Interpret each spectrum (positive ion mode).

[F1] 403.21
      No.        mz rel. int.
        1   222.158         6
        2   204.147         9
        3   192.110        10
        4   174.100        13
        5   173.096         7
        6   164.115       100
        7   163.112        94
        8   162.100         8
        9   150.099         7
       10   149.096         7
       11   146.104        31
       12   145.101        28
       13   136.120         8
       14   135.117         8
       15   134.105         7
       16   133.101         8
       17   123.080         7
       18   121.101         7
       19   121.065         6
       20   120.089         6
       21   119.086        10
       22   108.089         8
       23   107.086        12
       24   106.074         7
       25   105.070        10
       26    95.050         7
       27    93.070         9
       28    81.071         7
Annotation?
Small ions: 145.101 C11H13+, 135.117 C10H15+, 133.101 C10H13+, 121.101 C9H13+, 119.086 C9H11+, 107.086 C8H11+, 105.070 C8H9+, 95.050 C6H7O+, 93.070 C7H9+, 81.071 C6H9+. Formula: undetermined. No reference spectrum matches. Observed at 340 s.

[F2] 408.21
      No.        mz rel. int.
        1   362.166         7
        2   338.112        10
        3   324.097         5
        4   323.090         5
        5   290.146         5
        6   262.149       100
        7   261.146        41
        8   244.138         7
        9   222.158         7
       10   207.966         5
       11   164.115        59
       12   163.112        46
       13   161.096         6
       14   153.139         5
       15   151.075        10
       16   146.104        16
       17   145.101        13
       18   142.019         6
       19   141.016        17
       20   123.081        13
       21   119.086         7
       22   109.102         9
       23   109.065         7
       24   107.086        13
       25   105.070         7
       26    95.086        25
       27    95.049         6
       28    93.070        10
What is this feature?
Small ions: 145.101 C11H13+, 119.086 C9H11+, 109.102 C8H13+, 109.065 C7H9O+, 107.086 C8H11+, 105.070 C8H9+, 95.086 C7H11+, 95.049 C6H7O+, 93.070 C7H9+. Formula: undetermined. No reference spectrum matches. Observed at 342 s.

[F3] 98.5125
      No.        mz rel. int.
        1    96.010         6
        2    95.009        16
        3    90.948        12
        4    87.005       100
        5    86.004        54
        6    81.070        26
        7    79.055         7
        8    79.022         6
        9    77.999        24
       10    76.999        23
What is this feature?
Formula: undetermined. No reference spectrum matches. Observed at 338 s.

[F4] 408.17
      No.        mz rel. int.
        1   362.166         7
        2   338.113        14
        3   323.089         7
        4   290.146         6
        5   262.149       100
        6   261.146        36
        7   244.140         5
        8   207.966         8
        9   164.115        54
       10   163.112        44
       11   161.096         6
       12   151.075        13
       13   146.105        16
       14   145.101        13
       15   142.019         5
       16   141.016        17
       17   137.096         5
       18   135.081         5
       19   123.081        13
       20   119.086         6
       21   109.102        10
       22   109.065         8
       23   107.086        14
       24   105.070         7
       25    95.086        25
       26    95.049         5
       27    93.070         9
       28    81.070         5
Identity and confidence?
Composition C19H28NaO8+; not identified further. Class: Prenol lipids. The selected precursor is its M+1 isotope peak. Observed at 339 s.

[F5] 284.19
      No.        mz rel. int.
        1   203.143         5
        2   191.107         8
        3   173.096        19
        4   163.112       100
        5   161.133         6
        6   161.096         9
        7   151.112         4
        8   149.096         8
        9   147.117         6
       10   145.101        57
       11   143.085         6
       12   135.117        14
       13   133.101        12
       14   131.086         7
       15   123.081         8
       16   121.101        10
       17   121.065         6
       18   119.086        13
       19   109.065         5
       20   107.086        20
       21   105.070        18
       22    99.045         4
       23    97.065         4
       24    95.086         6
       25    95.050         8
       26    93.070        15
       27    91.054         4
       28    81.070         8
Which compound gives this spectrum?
Small ions: 161.133 C12H17+, 147.117 C11H15+, 135.117 C10H15+, 133.101 C10H13+, 121.101 C9H13+, 119.086 C9H11+, 107.086 C8H11+, 105.070 C8H9+, 95.086 C7H11+, 93.070 C7H9+, 81.070 C6H9+. Formula: undetermined. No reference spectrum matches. Observed at 339 s.

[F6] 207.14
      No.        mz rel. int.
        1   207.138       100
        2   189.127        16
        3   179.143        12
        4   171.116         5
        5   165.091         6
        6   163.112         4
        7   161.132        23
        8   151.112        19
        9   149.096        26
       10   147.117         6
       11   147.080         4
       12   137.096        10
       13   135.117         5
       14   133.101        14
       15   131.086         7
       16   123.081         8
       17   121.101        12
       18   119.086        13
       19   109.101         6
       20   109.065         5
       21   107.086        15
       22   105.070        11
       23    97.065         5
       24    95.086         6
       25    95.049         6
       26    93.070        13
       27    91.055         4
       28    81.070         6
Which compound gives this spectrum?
Small ions: 121.101 C9H13+, 119.086 C9H11+, 109.101 C8H13+, 107.086 C8H11+, 105.070 C8H9+, 97.065 C6H9O+, 95.086 C7H11+, 95.049 C6H7O+, 93.070 C7H9+, 91.055 C7H7+, 81.070 C6H9+. Formula: undetermined. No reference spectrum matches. Observed at 338 s.

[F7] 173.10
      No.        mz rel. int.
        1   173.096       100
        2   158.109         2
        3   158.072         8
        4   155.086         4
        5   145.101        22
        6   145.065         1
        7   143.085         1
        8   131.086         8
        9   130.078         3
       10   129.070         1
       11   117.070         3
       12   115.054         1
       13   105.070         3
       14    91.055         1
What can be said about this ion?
Formula: undetermined. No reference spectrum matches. Observed at 340 s.

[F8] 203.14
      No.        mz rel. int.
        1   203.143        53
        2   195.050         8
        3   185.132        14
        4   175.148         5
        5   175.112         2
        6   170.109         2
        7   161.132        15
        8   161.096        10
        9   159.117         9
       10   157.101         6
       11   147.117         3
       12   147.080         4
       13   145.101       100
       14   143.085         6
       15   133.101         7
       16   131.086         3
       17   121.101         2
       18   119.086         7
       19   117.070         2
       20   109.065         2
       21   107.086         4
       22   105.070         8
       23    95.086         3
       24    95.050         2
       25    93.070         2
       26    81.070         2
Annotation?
Small ions: 161.132 C12H17+, 159.117 C12H15+, 157.101 C12H13+, 145.101 C11H13+, 143.085 C11H11+, 133.101 C10H13+. Formula: undetermined. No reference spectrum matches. Observed at 339 s.

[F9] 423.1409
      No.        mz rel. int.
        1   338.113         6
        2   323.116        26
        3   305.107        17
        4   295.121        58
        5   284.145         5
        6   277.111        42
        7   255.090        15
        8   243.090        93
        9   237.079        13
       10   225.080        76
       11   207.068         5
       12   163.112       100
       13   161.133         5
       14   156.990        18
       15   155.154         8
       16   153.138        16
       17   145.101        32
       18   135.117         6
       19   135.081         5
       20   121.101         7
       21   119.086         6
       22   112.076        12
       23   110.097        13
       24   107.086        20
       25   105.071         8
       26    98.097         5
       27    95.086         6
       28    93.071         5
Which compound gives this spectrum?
Small ions: 161.133 C12H17+, 155.154 C9H19N2+, 153.138 C9H17N2+, 145.101 C11H13+, 135.117 C10H15+, 121.101 C9H13+, 119.086 C9H11+, 110.097 C7H12N+, 107.086 C8H11+, 105.071 C8H9+, 95.086 C7H11+. Formula: undetermined. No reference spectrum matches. Observed at 340 s.

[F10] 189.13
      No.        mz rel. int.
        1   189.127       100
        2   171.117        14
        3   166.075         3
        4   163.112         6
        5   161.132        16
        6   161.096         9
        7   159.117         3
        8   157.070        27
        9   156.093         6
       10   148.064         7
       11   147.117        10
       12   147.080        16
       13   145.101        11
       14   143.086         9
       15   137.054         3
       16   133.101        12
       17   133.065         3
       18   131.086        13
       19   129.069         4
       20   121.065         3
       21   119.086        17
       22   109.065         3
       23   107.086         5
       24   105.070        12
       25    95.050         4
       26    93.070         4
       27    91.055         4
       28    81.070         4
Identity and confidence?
Formula: undetermined. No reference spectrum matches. Observed at 340 s.

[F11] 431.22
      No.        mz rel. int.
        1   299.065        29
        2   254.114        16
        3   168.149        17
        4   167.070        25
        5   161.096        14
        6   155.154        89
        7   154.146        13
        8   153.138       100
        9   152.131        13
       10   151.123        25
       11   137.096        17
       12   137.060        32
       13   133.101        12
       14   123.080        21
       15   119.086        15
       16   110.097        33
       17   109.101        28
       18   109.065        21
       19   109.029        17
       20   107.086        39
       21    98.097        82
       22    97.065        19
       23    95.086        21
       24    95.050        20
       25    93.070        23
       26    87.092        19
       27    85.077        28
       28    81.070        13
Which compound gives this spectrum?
Small ions: 168.149 C9H18N3+, 155.154 C9H19N2+, 153.138 C9H17N2+, 151.123 C9H15N2+, 133.101 C10H13+, 119.086 C9H11+, 110.097 C7H12N+, 109.101 C8H13+, 109.029 C6H5O2+, 107.086 C8H11+, 98.097 C6H12N+, 97.065 C6H9O+, 95.086 C7H11+, 95.050 C6H7O+, 93.070 C7H9+, 87.092 C4H11N2+, 85.077 C4H9N2+, 81.070 C6H9+. Formula: undetermined. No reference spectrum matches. Observed at 342 s.

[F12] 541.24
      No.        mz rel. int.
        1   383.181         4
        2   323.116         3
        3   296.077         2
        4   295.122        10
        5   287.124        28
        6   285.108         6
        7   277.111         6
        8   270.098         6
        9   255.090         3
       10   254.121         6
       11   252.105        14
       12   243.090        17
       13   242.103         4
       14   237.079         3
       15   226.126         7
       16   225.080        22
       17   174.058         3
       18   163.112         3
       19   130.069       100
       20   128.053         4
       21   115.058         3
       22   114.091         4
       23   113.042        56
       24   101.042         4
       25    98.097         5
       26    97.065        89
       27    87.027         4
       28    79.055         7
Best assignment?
Small ions: 97.065 C6H9O+, 79.055 C6H7+. Formula: undetermined. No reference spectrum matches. Observed at 340 s.

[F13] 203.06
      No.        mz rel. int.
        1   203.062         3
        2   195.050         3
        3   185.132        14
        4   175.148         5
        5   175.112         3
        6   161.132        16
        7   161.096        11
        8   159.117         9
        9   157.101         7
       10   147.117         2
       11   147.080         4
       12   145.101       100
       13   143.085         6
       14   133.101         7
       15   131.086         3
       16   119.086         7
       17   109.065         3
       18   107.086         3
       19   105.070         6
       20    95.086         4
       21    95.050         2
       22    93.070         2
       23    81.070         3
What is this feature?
Formula: undetermined. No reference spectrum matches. Observed at 340 s.

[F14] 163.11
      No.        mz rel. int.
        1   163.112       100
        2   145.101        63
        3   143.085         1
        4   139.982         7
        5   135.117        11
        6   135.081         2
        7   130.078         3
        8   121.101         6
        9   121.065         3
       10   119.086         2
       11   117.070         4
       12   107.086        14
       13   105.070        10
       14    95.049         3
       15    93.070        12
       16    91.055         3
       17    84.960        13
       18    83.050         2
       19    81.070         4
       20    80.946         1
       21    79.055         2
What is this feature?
Small ions: 145.101 C11H13+, 135.117 C10H15+, 121.101 C9H13+, 117.070 C9H9+, 107.086 C8H11+, 105.070 C8H9+, 93.070 C7H9+, 81.070 C6H9+. Formula: undetermined. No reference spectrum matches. Observed at 338 s.

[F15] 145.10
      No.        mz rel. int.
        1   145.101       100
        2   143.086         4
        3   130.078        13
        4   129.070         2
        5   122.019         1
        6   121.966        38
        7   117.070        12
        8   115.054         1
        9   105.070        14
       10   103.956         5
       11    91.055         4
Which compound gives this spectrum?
Small ions: 143.086 C11H11+, 129.070 C10H9+, 117.070 C9H9+, 105.070 C8H9+, 91.055 C7H7+. Formula: undetermined. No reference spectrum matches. Observed at 339 s.

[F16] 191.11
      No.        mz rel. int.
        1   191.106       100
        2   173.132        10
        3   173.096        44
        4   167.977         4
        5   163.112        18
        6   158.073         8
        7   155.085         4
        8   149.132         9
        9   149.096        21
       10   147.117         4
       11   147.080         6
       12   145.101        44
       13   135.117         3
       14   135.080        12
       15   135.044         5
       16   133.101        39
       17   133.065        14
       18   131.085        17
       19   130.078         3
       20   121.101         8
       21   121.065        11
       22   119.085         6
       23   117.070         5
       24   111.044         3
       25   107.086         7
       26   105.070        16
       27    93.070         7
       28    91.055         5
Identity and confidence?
Formula: undetermined. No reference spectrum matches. Observed at 339 s.

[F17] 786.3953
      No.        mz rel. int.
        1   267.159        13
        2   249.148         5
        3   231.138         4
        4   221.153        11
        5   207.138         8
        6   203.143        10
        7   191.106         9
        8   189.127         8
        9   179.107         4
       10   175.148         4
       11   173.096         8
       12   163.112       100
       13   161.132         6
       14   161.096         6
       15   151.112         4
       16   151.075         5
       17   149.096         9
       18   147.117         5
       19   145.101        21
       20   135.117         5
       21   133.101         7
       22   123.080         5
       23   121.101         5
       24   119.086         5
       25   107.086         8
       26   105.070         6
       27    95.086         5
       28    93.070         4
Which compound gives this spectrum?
Small ions: 161.132 C12H17+, 147.117 C11H15+, 145.101 C11H13+, 135.117 C10H15+, 133.101 C10H13+, 119.086 C9H11+, 107.086 C8H11+, 105.070 C8H9+. Formula: undetermined. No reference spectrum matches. Observed at 338 s.

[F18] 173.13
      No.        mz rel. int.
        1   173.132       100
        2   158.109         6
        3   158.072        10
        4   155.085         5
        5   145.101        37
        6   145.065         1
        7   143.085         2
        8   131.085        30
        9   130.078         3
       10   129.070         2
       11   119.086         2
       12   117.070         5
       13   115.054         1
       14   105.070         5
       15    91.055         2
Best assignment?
Formula: undetermined. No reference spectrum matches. Observed at 341 s.

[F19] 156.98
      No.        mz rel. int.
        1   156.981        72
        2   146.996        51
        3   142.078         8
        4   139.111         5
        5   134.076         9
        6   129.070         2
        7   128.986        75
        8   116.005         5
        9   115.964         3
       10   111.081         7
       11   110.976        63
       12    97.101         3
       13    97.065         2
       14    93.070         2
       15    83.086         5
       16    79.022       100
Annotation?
Formula: undetermined. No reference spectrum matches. Observed at 341 s.

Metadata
Mass spectrometer: Q Exactive
This injection: dose: 10 uM; run type: standard; method: Q Exactive; material: mixture of 137 standard compounds
Data set: 137 Standarts QE No Background
MassIVE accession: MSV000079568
